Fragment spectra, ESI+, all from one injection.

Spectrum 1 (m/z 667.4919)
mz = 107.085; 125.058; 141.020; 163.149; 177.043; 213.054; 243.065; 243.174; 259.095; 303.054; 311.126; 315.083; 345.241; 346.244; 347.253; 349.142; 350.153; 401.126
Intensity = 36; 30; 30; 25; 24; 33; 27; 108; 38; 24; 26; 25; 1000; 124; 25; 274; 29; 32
ion = -; -; -; -; -; -; -; C17H23O+; -; -; -; -; -; -; -; -; -; -
Tentative composition C40H68NaO6+. tR 15.0 min.

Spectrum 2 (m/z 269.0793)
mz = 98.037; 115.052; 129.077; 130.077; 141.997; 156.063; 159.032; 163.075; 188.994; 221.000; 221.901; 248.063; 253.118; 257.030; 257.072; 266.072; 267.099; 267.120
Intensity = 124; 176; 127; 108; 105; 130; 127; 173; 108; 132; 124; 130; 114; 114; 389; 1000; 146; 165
Tentative composition C16H13O4+. This scan alone may not settle the call. Much of the strong signal is not assigned to this ion. tR 15.0 min.

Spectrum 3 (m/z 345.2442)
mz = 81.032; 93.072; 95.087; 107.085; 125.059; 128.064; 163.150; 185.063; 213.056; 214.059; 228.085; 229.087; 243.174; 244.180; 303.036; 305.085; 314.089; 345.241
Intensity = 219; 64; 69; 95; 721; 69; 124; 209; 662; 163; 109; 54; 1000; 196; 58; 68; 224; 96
Tentative composition C22H33O3+. This scan alone may not settle the call. tR 15.0 min.

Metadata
Organism: Citrus sinensis
Acquired on: maXis 4G
Preparation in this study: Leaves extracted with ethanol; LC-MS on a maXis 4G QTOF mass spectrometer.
Method: maXis 4G LC-MS
Material: leaf
Extract: ethanol
Project: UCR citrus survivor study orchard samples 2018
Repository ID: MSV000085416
